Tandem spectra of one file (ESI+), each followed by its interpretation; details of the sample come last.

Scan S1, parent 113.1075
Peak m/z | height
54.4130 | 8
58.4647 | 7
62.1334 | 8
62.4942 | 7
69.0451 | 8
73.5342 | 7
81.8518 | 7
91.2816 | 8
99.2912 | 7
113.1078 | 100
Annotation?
The ion is C6H13N2+. A better scan would help confirm this. The spectrum may be mixed. Retention 19.0 min. Energy setting: 35.

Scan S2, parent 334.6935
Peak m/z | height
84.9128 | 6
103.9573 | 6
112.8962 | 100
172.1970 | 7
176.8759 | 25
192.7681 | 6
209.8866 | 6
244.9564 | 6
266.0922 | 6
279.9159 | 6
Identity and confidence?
Reads as inorganic or metal-containing ion. (p = 0.65). Retention 20.2 min. Energy setting: 35.

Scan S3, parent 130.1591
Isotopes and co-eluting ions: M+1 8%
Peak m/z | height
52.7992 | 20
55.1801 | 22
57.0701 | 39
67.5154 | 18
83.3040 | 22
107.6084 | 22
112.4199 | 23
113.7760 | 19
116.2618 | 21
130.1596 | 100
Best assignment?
The ion is C8H20N+. A better scan would help confirm this. Some main peaks are unassigned, so the spectrum may be mixed. Retention 20.4 min. Energy setting: 35.

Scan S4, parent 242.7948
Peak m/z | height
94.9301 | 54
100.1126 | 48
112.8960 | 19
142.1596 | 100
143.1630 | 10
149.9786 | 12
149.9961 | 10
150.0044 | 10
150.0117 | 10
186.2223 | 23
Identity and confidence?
No confident match or formula. The spectrum may be mixed. Retention 20.5 min. Energy setting: 35.

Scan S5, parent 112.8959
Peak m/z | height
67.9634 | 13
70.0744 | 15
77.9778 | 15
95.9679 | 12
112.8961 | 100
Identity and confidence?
Reads as inorganic or metal-containing ion. (p = 0.65). Retention 21.5 min. Energy setting: 35.

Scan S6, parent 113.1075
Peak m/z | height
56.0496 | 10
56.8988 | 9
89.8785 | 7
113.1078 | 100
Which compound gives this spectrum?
C6H13N2+; most likely C6H12N2 as [M+H]+. No structure assigned. The spectrum may be mixed. Retention 22.0 min. Energy setting: 35.

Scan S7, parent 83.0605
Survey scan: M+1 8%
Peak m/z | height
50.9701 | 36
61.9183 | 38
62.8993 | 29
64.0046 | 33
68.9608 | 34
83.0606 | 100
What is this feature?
Tentative composition C4H7N2+. Some main peaks are unassigned, so the spectrum may be mixed. Retention 22.2 min. Energy setting: 35.

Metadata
Organism or sample type: Vibrio cholerae
MS platform: Thermo Fusion Orbitrap
Strain: N16961 background
Genotype: wild type
Material: bacterial cells
Method: hilic pos
Sample metadata: sample source: Bacterial origin
Study: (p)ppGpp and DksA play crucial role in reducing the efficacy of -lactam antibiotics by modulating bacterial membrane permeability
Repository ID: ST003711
